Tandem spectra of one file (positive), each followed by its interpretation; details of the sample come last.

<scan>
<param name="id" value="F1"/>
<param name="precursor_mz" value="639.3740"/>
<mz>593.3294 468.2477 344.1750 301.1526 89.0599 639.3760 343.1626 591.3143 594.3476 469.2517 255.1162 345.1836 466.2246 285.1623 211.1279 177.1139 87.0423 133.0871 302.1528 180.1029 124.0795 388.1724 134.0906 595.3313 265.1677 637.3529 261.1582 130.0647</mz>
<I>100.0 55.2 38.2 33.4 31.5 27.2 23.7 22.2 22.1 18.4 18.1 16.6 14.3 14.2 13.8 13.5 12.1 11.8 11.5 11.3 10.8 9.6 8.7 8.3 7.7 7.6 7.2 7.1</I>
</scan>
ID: Likely formula C35H50N4O7 ([M+H]+, ion C35H51N4O7+). Likely class: Tetrapyrroles and derivatives. A better scan would help confirm this. (p = 0.84). RT = 173 s.
Annotated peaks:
639.3760 precursor
468.2477 C26H34N3O5+ (C9H17NO2 lost)
466.2246 C27H32NO6+ (C8H19N3O lost)
344.1750 C22H22N3O+
343.1626 C14H23N4O6+
285.1623 C17H21N2O2+
265.1677 C13H21N4O2+
255.1162 C20H15+
180.1029 C10H14NO2+
130.0647 C9H8N+

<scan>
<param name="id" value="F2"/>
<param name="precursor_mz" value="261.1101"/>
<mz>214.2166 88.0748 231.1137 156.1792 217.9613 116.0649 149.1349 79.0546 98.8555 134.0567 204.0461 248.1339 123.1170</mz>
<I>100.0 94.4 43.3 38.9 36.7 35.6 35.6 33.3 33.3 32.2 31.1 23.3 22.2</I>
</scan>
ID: Best ion formula, uncertain: C15H17O4+. A better scan would help confirm this. RT = 176 s

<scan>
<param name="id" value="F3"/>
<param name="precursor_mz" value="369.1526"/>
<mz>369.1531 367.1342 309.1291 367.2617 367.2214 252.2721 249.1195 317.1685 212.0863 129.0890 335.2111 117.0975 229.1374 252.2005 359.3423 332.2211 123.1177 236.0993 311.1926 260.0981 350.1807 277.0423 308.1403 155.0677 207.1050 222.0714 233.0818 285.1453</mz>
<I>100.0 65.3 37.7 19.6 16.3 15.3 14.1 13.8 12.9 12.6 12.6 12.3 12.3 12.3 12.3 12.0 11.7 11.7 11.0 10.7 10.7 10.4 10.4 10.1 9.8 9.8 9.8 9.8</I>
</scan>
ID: Best ion formula, uncertain: C16H26NaO8+. A better scan would help confirm this. RT = 168 s

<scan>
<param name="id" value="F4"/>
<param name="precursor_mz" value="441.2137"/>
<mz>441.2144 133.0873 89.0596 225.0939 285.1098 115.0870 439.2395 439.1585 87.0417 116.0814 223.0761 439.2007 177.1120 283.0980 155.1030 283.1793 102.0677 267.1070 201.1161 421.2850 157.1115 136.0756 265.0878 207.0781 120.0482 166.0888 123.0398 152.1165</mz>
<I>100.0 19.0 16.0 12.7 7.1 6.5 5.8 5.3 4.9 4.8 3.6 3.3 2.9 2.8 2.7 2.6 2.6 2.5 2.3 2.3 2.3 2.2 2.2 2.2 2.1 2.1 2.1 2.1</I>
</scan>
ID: Fragments with one fitting formula: 116.0814 C4H10N3O+, 115.0870 C5H11N2O+, 89.0596 C4H9O2+. Formula: undetermined. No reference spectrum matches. RT = 154 s

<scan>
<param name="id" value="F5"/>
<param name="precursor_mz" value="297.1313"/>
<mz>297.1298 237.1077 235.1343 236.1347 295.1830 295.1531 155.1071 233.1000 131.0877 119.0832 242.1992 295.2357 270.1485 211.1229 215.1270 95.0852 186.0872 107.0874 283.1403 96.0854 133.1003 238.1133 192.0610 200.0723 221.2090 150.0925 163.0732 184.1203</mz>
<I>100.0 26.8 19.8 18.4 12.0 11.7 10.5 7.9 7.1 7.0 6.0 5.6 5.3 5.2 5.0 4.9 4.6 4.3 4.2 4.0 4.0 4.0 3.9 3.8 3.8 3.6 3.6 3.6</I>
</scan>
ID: Ion formula C13H22NaO6+; adduct and structure open. A better scan would help confirm this. RT = 173 s

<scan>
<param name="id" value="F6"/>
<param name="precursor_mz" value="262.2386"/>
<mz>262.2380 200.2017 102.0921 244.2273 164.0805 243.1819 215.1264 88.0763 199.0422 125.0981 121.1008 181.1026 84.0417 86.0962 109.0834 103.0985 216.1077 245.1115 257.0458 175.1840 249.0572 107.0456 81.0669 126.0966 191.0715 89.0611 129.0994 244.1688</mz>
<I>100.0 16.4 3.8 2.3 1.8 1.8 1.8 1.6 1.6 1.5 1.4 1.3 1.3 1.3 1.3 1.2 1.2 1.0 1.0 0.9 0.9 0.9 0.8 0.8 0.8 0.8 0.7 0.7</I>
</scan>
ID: Best ion formula, uncertain: C14H32NO3+. (p = 0.57). RT = 155 s.
Annotated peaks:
262.2380 precursor
244.2273 C14H30NO2+ (H2O lost)
200.2017 C12H26NO+ (C2H6O2 lost)
121.1008 C9H13+ (C5H19NO3 lost)
102.0921 C5H12NO+ (C9H20O2 lost)
88.0763 C4H10NO+ (C10H22O2 lost)
86.0962 C5H12N+ (C9H20O3 lost)
Structure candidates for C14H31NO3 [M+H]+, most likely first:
2-[2-(2-hydroxyethoxy)ethyl-octylamino]ethanol, CCCCCCCCN(CCO)CCOCCO 14%
something else 86%

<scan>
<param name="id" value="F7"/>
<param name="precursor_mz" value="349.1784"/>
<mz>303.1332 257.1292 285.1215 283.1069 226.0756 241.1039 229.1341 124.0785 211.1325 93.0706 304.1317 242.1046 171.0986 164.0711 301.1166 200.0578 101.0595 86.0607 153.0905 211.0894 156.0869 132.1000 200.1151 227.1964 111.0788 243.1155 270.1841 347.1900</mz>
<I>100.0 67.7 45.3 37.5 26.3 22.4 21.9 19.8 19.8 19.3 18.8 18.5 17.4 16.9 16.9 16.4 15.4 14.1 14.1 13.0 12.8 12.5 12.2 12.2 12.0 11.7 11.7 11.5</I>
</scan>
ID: Best ion formula, uncertain: C18H25N2O5+. A better scan would help confirm this. (p = 0.54). RT = 163 s.
Annotated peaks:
304.1317 C17H20O5+•
303.1332 C16H19N2O4+ (C2H6O lost)
283.1069 C16H15N2O3+ (C2H10O2 lost)
257.1292 C15H17N2O2+ (C3H8O3 lost)
242.1046 C11H16NO5+ (C7H9N lost)
229.1341 C14H17N2O+ (C4H8O4 lost)
211.1325 C12H19O3+ (C6H6N2O2 lost)
200.0578 C11H8N2O2+•
164.0711 C9H10NO2+ (C9H15NO3 lost)
153.0905 C9H13O2+ (C9H12N2O3 lost)
101.0595 C5H9O2+
93.0706 C7H9+
86.0607 C4H8NO+

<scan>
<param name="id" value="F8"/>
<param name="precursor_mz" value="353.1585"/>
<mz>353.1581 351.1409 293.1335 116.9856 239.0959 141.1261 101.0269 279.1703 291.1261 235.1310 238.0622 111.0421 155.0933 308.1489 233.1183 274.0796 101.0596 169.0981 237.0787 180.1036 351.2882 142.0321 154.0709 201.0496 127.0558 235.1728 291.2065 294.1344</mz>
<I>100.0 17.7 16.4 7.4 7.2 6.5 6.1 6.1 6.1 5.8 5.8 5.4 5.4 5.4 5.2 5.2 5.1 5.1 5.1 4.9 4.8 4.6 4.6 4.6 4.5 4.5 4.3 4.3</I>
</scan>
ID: Best ion formula, uncertain: C16H26NaO7+. A better scan would help confirm this. RT = 169 s

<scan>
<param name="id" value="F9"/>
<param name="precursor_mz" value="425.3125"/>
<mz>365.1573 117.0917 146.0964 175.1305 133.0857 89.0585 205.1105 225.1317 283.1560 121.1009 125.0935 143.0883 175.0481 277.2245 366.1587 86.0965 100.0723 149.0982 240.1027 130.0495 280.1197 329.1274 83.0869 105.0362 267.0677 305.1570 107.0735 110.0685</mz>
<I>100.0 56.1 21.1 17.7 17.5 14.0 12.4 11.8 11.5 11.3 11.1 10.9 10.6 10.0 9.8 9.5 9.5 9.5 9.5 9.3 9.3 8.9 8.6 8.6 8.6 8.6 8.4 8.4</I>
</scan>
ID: Best ion formula, uncertain: C21H45O8+. A better scan would help confirm this. RT = 165 s

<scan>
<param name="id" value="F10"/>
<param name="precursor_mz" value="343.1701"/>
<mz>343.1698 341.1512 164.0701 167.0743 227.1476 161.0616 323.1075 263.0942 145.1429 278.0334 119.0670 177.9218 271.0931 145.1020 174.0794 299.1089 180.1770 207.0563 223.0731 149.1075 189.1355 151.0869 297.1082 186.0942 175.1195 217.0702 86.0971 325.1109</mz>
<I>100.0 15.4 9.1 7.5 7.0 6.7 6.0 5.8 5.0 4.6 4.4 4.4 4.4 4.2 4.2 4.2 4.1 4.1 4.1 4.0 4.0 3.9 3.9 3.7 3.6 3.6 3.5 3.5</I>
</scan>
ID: Fragments with one fitting formula: 149.1075 C9H13N2+, 145.1020 C11H13+, 86.0971 C5H12N+. Formula: undetermined. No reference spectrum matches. RT = 156 s

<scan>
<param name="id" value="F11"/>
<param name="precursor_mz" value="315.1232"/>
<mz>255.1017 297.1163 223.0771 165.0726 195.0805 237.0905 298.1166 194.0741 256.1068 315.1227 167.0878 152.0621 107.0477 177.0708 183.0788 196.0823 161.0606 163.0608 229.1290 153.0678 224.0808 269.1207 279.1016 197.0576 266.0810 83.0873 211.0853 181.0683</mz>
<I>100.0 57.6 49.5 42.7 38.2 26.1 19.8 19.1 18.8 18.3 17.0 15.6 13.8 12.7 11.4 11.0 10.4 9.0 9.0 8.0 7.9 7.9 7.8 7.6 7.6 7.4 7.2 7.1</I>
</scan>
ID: Likely formula C18H18O5 ([M+H]+, ion C18H19O5+). (p = 0.71). RT = 160 s.
Annotated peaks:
315.1227 precursor
279.1016 C18H15O3+ (2 H2O lost)
255.1017 C16H15O3+ (C2H4O2 lost)
237.0905 C16H13O2+ (C2H6O3 lost)
223.0771 C15H11O2+ (C3H8O3 lost)
195.0805 C14H11O+ (C4H8O4 lost)
194.0741 C14H10O+•
177.0708 C14H9+ (C4H10O5 lost)
163.0608 C6H11O5+ (C12H8 lost)
161.0606 C10H9O2+ (C8H10O3 lost)
152.0621 C12H8+•

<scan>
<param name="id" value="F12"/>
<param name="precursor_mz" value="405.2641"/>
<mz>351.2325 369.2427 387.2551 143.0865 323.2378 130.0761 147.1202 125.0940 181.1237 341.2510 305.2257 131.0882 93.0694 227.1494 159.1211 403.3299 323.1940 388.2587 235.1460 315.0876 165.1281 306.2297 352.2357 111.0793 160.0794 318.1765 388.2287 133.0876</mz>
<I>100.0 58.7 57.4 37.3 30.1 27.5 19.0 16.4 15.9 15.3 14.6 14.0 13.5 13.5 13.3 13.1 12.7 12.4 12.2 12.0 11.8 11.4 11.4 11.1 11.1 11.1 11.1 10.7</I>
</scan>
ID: Ion formula C24H37O5+; adduct and structure open. RT = 176 s

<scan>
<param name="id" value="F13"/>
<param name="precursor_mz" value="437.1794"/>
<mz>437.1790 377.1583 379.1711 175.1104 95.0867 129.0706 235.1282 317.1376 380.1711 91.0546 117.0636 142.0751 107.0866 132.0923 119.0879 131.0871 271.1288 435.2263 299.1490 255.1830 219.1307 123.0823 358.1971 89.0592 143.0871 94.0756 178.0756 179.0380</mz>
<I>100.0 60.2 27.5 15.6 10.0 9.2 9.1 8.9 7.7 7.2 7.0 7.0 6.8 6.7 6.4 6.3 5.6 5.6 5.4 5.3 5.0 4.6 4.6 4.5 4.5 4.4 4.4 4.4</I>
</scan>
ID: Best ion formula, uncertain: C20H30NaO9+. A better scan would help confirm this. (p = 0.87). RT = 174 s.
Annotated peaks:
437.1790 precursor
377.1583 C18H26NaO7+ (C2H4O2 lost)
175.1104 C10H16NaO+
129.0706 C10H9+
107.0866 C8H11+
95.0867 C7H11+
91.0546 C7H7+
89.0592 C4H9O2+

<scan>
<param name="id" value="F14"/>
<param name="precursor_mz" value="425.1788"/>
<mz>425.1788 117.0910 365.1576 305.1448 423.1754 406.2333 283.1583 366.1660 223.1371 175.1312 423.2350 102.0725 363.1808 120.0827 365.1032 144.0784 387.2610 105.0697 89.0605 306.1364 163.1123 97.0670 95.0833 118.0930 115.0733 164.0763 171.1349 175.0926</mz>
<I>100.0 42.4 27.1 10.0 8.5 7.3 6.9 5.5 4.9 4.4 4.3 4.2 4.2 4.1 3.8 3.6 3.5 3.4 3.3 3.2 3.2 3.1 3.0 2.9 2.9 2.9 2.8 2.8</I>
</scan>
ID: Losses from the precursor: C2H4O2 to 365.1576. Fragments with one fitting formula: 105.0697 C8H9+, 89.0605 C4H9O2+. Formula: undetermined. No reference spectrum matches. RT = 166 s

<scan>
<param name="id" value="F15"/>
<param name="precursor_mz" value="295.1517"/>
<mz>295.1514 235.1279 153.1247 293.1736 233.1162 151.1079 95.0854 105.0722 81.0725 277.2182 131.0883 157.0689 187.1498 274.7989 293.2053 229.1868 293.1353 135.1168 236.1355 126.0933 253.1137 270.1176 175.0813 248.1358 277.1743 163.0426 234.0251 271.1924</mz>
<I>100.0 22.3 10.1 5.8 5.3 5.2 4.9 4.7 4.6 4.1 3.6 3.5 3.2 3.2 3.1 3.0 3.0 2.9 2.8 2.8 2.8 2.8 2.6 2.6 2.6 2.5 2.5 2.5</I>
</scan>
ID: Best ion formula, uncertain: C14H24NaO5+. RT = 177 s

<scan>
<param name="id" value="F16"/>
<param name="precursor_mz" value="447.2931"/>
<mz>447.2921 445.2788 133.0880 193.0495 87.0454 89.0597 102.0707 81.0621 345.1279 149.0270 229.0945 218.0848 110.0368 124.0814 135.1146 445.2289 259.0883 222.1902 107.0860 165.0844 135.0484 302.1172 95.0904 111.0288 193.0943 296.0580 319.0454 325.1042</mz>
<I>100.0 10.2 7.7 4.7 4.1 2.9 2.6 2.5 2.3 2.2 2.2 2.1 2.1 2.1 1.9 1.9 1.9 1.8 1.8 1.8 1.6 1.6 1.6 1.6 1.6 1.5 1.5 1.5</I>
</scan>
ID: Best ion formula, uncertain: C21H44NaO8+. Another ion of the same compound would help confirm this. RT = 164 s

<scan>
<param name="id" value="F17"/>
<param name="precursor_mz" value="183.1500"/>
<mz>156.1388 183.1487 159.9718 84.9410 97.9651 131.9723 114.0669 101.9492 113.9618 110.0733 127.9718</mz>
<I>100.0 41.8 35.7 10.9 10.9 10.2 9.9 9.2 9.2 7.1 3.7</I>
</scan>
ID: Best ion formula, uncertain: C10H19N2O+. (p = 0.76). RT = 170 s.
Annotated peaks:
183.1487 precursor
156.1388 C9H18NO+ (HCN lost)

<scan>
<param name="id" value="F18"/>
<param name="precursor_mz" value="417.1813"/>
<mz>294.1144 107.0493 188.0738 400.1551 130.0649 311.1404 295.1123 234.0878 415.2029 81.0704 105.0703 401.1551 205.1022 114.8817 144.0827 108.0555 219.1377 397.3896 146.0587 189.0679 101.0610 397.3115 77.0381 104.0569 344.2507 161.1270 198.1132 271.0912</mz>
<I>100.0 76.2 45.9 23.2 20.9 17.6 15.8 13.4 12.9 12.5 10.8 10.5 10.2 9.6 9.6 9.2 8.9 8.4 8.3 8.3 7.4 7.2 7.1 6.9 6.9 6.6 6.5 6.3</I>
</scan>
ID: Likely formula C25H24N2O4 ([M+H]+, ion C25H25N2O4+). (p = 0.87). RT = 168 s.
Annotated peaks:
400.1551 C25H22NO4+ (NH3 lost)
311.1404 C18H19N2O3+ (C7H6O lost)
295.1123 C22H15O+ (C3H10N2O3 lost)
294.1144 C18H16NO3+ (C7H9NO lost)
234.0878 C13H14O4+•
219.1377 C14H19O2+ (C11H6N2O2 lost)
205.1022 C16H13+
198.1132 C10H16NO3+
130.0649 C9H8N+
107.0493 C7H7O+
105.0703 C8H9+
101.0610 C5H9O2+
81.0704 C6H9+
77.0381 C6H5+

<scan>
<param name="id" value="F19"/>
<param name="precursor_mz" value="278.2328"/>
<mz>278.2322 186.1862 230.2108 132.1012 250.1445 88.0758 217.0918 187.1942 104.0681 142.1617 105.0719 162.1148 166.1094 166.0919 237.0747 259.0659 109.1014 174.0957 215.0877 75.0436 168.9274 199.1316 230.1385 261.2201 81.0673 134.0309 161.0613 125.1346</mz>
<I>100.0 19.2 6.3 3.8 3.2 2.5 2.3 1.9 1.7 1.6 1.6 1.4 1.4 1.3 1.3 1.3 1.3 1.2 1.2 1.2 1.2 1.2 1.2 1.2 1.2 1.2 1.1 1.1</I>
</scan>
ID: Best ion formula, uncertain: C14H32NO4+. (p = 0.57). RT = 164 s.
Annotated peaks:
278.2322 precursor
230.2108 C13H28NO2+ (CH4O2 lost)
186.1862 C11H24NO+ (C3H8O3 lost)
132.1012 C6H14NO2+ (C8H18O2 lost)
109.1014 C8H13+ (C6H19NO4 lost)
88.0758 C4H10NO+ (C10H22O3 lost)
75.0436 C3H7O2+

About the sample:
Source: Homo sapiens
Acquired on: maXis
Extract: 90% ethanol
Material: feces (swab extract)
Data set: AMG 500 09202016
Keywords: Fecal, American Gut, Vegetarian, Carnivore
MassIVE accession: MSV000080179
